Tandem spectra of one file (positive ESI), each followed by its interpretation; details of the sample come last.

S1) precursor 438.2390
(83.0856; 5) (C6H11+) / (126.0913; 15) (C7H12NO+) / (130.0651; 100) (C9H8N+) / (131.0686; 4) / (166.0862; 6) (C9H12NO2+) / (168.1021; 2) / (180.1019; 3) / (184.0968; 4) / (291.1697; 14) (C16H23N2O3+) / (309.1801; 8) (C16H25N2O4+)
Call: Ion C25H32N3O4+, likely [M+H]+ of C25H31N3O4; structure open. Eluted at 217 s.

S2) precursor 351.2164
(55.0547; 5) (C4H7+) / (67.0546; 4) (C5H7+) / (81.0700; 7) (C6H9+) / (83.0857; 5) (C6H11+) / (93.0699; 8) (C7H9+) / (95.0856; 8) (C7H11+) / (99.0441; 9) (C5H7O2+) / (99.0803; 5) (C6H11O+) / (101.0598; 4) (C5H9O2+) / (105.0699; 5) (C8H9+) / (107.0856; 9) (C8H11+) / (108.0808; 5) / (109.1012; 5) (C8H13+) / (111.0804; 5) (C7H11O+) / (119.0856; 6) (C9H11+) / (121.1011; 6) / (124.0758; 7) / (125.0961; 5) (C8H13O+) / (126.0914; 6) / (133.1011; 5) (C10H13+) / (135.0803; 4) (C9H11O+) / (145.1012; 4) (C11H13+) / (147.1168; 5) (C11H15+) / (149.0961; 5) (C10H13O+) / (180.1019; 21) / (182.1178; 11) / (183.1019; 5) (C10H15O3+) / (209.1168; 5) (C12H17O3+) / (224.1284; 6) / (225.1313; 12) / (233.1288; 18) / (293.1739; 5) (C17H25O4+) / (303.1694; 7) / (315.1956; 6) (C20H27O3+) / (333.2057; 8) (C20H29O4+) / (351.2146; 100) (C20H31O5+ precursor)
Call: Ion C20H31O5+, likely [M+H]+ of C20H30O5; structure open. Eluted at 216 s.

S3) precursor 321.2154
(55.0547; 2) / (83.0857; 6) (C6H11+) / (126.0914; 8) (C7H12NO+) / (136.1121; 34) (C9H14N+) / (178.1226; 9) (C11H16NO+) / (196.1332; 100) (C11H18NO2+) / (197.1366; 4) / (261.1959; 18) (C16H25N2O+) / (321.2157; 10) (C18H29N2O3+ precursor)
Call: Best ion formula, uncertain: C18H29N2O3+. Eluted at 222 s.

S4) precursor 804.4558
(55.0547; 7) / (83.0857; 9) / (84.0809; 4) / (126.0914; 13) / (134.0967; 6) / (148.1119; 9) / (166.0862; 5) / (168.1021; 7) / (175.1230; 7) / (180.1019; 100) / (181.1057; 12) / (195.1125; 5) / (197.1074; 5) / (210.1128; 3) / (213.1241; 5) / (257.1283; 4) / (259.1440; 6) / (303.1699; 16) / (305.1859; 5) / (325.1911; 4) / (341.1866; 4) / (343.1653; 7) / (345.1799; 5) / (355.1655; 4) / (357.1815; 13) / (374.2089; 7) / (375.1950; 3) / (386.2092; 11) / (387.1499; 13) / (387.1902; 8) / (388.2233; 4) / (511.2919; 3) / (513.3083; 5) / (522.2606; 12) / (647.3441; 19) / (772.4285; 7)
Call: By mass alone: 148.1119 C10H14N+, 134.0967 C9H12N+, 83.0857 C6H11+, 55.0547 C4H7+. Eluted at 223 s.

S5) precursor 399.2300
(81.0701; 2) / (83.0857; 3) / (95.0855; 2) / (107.0491; 32) (C7H7O+) / (108.0807; 16) (C7H10N+) / (126.0914; 5) (C7H12NO+) / (150.0914; 14) (C9H12NO+) / (166.0861; 2) / (168.1020; 100) (C9H14NO2+) / (169.1054; 3) / (180.1019; 2) / (200.1281; 3) / (274.1434; 13) (C16H20NO3+) / (275.1749; 13) (C16H23N2O2+) / (293.1855; 31) (C16H25N2O3+) / (294.1885; 2) / (364.2482; 2) / (399.2283; 2) (C23H31N2O4+ precursor)
Call: Ion C23H31N2O4+, likely [M+H]+ of C23H30N2O4; structure open. Eluted at 222 s.

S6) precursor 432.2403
(67.0546; 6) (C5H7+) / (71.0858; 14) (C5H11+) / (81.0700; 11) (C6H9+) / (83.0856; 11) (C6H11+) / (93.0699; 9) (C7H9+) / (95.0856; 8) (C7H11+) / (97.0106; 7) (C5H5S+) / (99.0804; 18) (C6H11O+) / (100.0215; 12) (C4H6NS+) / (107.0855; 6) (C8H11+) / (109.1012; 8) (C8H13+) / (112.0757; 7) (C6H10NO+) / (120.0113; 11) (C3H6NO2S+) / (120.0655; 7) (C4H10NO3+) / (122.0269; 7) (C3H8NO2S+) / (126.0913; 10) (C7H12NO+) / (132.0112; 6) (C4H6NO2S+) / (138.1277; 7) (C9H16N+) / (139.1117; 26) (C9H15O+) / (146.0270; 100) (C5H8NO2S+) / (151.1117; 9) (C10H15O+) / (173.1174; 12) (C9H17O3+) / (180.1018; 17) (C10H14NO2+) / (181.1053; 10) (C11H17S+) / (242.1208; 54) (C12H20NO2S+) / (254.1207; 6) (C13H20NO2S+) / (270.1517; 8) (C14H24NO2S+) / (276.1258; 7) (C12H22NO4S+) / (293.2106; 57) (C18H29O3+) / (298.1468; 7) (C15H24NO3S+) / (300.1257; 34) (C14H22NO4S+) / (316.1571; 14) (C15H26NO4S+) / (396.2195; 9) (C21H34NO4S+) / (414.2309; 32) (C21H36NO5S+) / (414.3370; 25) / (432.2375; 27) (C21H38NO6S+ precursor)
Call: Ion C21H38NO6S+, likely [M+H]+ of C21H37NO6S; structure open. Eluted at 217 s.

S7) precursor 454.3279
(55.0548; 2) / (67.0546; 1) / (69.0702; 1) / (81.0700; 3) (C6H9+) / (83.0605; 3) / (83.0856; 3) (C6H11+) / (84.0809; 1) / (95.0604; 8) / (95.0855; 3) (C7H11+) / (107.0856; 2) / (109.1012; 2) / (110.0713; 64) / (111.0552; 5) / (112.0869; 6) / (121.1012; 1) / (126.0913; 3) (C7H12NO+) / (141.0658; 6) / (156.0769; 33) / (157.0609; 6) / (165.1025; 1) / (168.1020; 1) / (180.1018; 4) (C10H14NO2+) / (329.1852; 1) / (408.3222; 15) (C26H43NNaO+) / (409.3246; 2) / (410.3376; 2) / (454.3281; 100) (C27H45NNaO3+ precursor)
Call: Best ion formula, uncertain: C27H45NNaO3+. This ion alone may not settle the call. Eluted at 219 s.

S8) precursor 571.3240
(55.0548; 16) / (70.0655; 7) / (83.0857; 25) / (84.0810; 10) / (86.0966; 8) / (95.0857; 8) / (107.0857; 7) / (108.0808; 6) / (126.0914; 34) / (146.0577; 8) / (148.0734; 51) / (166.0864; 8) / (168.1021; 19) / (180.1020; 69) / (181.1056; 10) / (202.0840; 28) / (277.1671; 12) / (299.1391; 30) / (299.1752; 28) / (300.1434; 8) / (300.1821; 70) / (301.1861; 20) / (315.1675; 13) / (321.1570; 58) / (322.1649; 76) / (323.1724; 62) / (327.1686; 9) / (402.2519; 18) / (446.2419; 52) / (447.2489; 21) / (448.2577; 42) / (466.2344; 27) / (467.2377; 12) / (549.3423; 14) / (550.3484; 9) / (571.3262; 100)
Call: By mass alone: 108.0808 C7H10N+, 107.0857 C8H11+, 95.0857 C7H11+, 86.0966 C5H12N+, 84.0810 C5H10N+, 83.0857 C6H11+, 70.0655 C4H8N+, 55.0548 C4H7+. Eluted at 221 s.

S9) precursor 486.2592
(83.0856; 2) / (108.0807; 3) / (126.0913; 4) (C7H12NO+) / (150.0913; 4) / (152.0706; 25) (C8H10NO2+) / (166.0863; 10) (C9H12NO2+) / (168.1019; 26) (C9H14NO2+) / (180.1019; 100) (C10H14NO2+) / (181.1055; 3) / (194.0811; 55) (C10H12NO3+) / (275.1749; 4) / (293.1853; 14) (C16H25N2O3+) / (305.1852; 7) (C17H25N2O3+) / (486.2589; 3) (C26H36N3O6+ precursor)
Call: Ion C26H36N3O6+, likely [M+H]+ of C26H35N3O6; structure open. Eluted at 218 s.
Ranked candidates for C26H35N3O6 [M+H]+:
0.12 CCC1C(=O)NC(Cc2[nH]c(Cc3[nH]c(C=O)c(C)c3CCC(=O)O)c(CCC(=O)O)c2C)C1C (in silico)
0.88 not listed

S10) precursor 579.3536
(55.0547; 2) / (83.0857; 4) (C6H11+) / (126.0913; 5) (C7H12NO+) / (140.1070; 5) (C8H14NO+) / (180.1018; 5) (C10H14NO2+) / (255.1490; 51) (C16H19N2O+) / (256.1527; 3) / (271.1437; 4) / (299.1743; 8) (C18H23N2O2+) / (300.1826; 15) / (314.1617; 4) / (315.1696; 11) (C18H23N2O3+) / (329.1856; 71) (C19H25N2O3+) / (330.1901; 7) / (362.2224; 2) / (394.2130; 4) / (422.2437; 100) (C25H32N3O3+) / (423.2490; 17) / (424.2582; 4) (C25H34N3O3+) / (440.2538; 2) / (454.2708; 13) / (455.2775; 41) (C28H39O5+) / (456.2820; 4) / (547.3276; 45) (C32H43N4O4+) / (548.3301; 5)
Call: Ion C33H47N4O5+, likely [M+H]+ of C33H46N4O5; structure open. Eluted at 221 s.

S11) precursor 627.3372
(55.0547; 10) (C4H7+) / (83.0856; 21) (C6H11+) / (124.0757; 6) (C7H10NO+) / (126.0913; 63) (C7H12NO+) / (138.0913; 6) (C8H12NO+) / (150.0913; 14) (C9H12NO+) / (164.0705; 6) (C9H10NO2+) / (166.0863; 58) (C9H12NO2+) / (168.1019; 12) (C9H14NO2+) / (180.0670; 4) / (180.1019; 42) (C10H14NO2+) / (181.1053; 3) / (182.0813; 5) (C9H12NO3+) / (184.0968; 57) (C9H14NO3+) / (275.1751; 6) (C16H23N2O2+) / (287.1387; 4) (C16H19N2O3+) / (289.1541; 4) (C16H21N2O3+) / (291.1698; 42) (C16H23N2O3+) / (292.1173; 4) (C15H18NO5+) / (293.1849; 6) (C16H25N2O3+) / (299.1387; 5) (C17H19N2O3+) / (301.1539; 8) (C17H21N2O3+) / (303.1692; 18) (C17H23N2O3+) / (309.1802; 14) (C16H25N2O4+) / (319.1652; 4) / (343.1652; 5) (C19H23N2O4+) / (345.1418; 4) (C13H21N4O7+) / (347.1605; 4) / (359.1604; 15) (C19H23N2O5+) / (377.1707; 100) (C19H25N2O6+) / (378.1740; 9) / (466.2338; 13) (C26H32N3O5+) / (484.2441; 13) (C26H34N3O6+) / (502.2547; 37) (C26H36N3O7+) / (503.2623; 4) / (591.3181; 5) (C33H43N4O6+)
Call: Ion C33H47N4O8+, likely [M+H]+ of C33H46N4O8; structure open. Eluted at 218 s.

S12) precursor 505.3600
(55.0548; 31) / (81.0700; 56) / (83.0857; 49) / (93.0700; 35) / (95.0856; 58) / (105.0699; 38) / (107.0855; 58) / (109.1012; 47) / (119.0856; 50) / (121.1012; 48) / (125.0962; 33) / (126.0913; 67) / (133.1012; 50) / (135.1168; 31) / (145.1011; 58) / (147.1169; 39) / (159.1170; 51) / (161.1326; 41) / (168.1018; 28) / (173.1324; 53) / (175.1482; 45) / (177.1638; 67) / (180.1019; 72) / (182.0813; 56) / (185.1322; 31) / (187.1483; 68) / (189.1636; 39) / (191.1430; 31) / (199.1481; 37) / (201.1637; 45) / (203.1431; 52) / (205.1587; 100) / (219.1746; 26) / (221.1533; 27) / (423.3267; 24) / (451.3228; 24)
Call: By mass alone: 173.1324 C13H17+, 161.1326 C12H17+, 159.1170 C12H15+, 147.1169 C11H15+, 145.1011 C11H13+, 133.1012 C10H13+, 119.0856 C9H11+, 109.1012 C8H13+, 107.0855 C8H11+, 105.0699 C8H9+, 95.0856 C7H11+, 93.0700 C7H9+, 83.0857 C6H11+, 81.0700 C6H9+, 55.0548 C4H7+. Eluted at 224 s.

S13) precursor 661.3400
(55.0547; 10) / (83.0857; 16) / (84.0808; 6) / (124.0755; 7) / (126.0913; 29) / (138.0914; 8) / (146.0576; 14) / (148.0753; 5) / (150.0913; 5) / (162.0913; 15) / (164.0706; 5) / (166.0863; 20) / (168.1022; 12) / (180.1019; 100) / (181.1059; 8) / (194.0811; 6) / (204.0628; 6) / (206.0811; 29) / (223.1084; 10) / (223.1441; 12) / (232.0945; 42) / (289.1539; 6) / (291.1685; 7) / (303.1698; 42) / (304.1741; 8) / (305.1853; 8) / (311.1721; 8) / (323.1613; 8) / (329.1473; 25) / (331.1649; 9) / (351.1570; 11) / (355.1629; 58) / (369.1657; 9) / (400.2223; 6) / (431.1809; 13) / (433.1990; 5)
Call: By mass alone: 84.0808 C5H10N+, 83.0857 C6H11+, 55.0547 C4H7+. Eluted at 216 s.

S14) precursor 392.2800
(55.0548; 5) (C4H7+) / (57.0704; 1) (C4H9+) / (67.0545; 1) (C5H7+) / (69.0702; 1) (C5H9+) / (70.0655; 3) (C4H8N+) / (71.0859; 2) (C5H11+) / (81.0700; 2) (C6H9+) / (83.0493; 2) (C5H7O+) / (83.0857; 2) (C6H11+) / (85.0648; 1) (C5H9O+) / (87.0919; 1) / (93.0700; 2) (C7H9+) / (95.0854; 2) (C7H11+) / (101.0597; 7) (C5H9O2+) / (105.0700; 1) (C8H9+) / (107.0855; 2) (C8H11+) / (109.1016; 1) (C8H13+) / (119.0857; 2) (C9H11+) / (121.1013; 1) / (123.0806; 1) (C8H11O+) / (126.0917; 2) (C7H12NO+) / (133.1011; 1) (C10H13+) / (135.1166; 1) / (145.1012; 1) (C11H13+) / (147.1169; 1) (C11H15+) / (149.0234; 9) (C8H5O3+) / (150.0266; 1) / (159.1170; 1) (C12H15+) / (167.0336; 1) (C8H7O4+) / (180.1016; 1) (C10H14NO2+) / (274.2162; 12) (C18H28NO+) / (292.2266; 21) (C18H30NO2+) / (293.2302; 2) / (355.2643; 1) / (375.2614; 2) / (392.2799; 100) (C23H38NO4+ precursor)
Call: Ion C23H38NO4+, likely [M+H]+ of C23H37NO4; structure open. Eluted at 220 s.

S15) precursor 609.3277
(124.0756; 11) (C7H10NO+) / (164.0705; 6) (C9H10NO2+) / (180.1018; 100) (C10H14NO2+) / (181.1053; 3) / (182.0810; 6) (C9H12NO3+) / (287.1383; 5) (C16H19N2O3+) / (303.1696; 41) (C17H23N2O3+) / (317.1491; 4) / (484.2434; 8) (C26H34N3O6+)
Call: Ion C33H45N4O7+, likely [M+H]+ of C33H44N4O7; structure open. Eluted at 217 s.
Ranked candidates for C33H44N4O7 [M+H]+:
0.30 CCC1=C(C)C(Cc2[nH]c(Cc3[nH]c(CC4NC(=O)C(C)=C4CCO)c(C)c3CCC(=O)O)c(CCC(=O)O)c2C)NC1=O
0.04 CC=C1C(=O)NC(Cc2[nH]c(Cc3[nH]c(=CC4NC(=O)C(C)C4CC)c(=CO)c3CCC(=O)O)c(CCC(=O)O)c2C)C1C
0.04 CCC1C(=O)NC(Cc2[nH]c(Cc3[nH]c(C=C4NC(=O)C(C)C4CC)c(C)c3CCC(=O)O)c(CCC(=O)O)c2C)C1=CO
0.62 not listed

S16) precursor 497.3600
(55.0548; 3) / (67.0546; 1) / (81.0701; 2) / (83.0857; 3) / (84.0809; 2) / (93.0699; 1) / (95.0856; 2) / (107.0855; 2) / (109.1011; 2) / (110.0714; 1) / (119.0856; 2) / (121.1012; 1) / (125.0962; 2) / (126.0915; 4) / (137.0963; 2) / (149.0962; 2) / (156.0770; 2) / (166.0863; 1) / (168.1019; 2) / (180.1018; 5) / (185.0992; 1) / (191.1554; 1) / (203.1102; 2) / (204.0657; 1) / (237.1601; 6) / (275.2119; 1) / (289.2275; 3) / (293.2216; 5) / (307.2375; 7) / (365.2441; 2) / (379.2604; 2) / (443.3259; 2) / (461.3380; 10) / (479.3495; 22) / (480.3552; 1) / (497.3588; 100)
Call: Formula candidates: C27H49N2O6+, score 0.64. If right, neutral C27H48N2O6, [M+H]+. If C27H49N2O6+: peaks explained: 479.3495 C27H47N2O5+, 461.3380 C27H45N2O4+, 443.3259 C27H43N2O3+, 365.2441 C20H33N2O4+, 307.2375 C18H31N2O2+, 293.2216 C17H29N2O2+, 289.2275 C18H29N2O+, 275.2119 C17H27N2O+, 237.1601 C13H21N2O2+, 204.0657 C11H10NO3+, 191.1554 C12H19N2+, 180.1018 C10H14NO2+, 168.1019 C9H14NO2+, 166.0863 C9H12NO2+, 149.0962 C10H13O+, 137.0963 C9H13O+, 126.0915 C7H12NO+, 125.0962 C8H13O+, 119.0856 C9H11+, 109.1011 C8H13+, 107.0855 C8H11+, 95.0856 C7H11+, 93.0699 C7H9+, 84.0809 C5H10N+, 83.0857 C6H11+, 81.0701 C6H9+, 67.0546 C5H7+, 55.0548 C4H7+. Mass differences fit H2O to 479.3495, 2 H2O to 461.3380. Eluted at 222 s.

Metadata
Sample origin: Homo sapiens
Mass spectrometer: Q Exactive
Method: C18 positive ESI, Q Exactive
Material: feces
Clinical group: healthy
Extract: ethanol-water (9:1)
Dataset: Amerindians UrbanizationGradient
MassIVE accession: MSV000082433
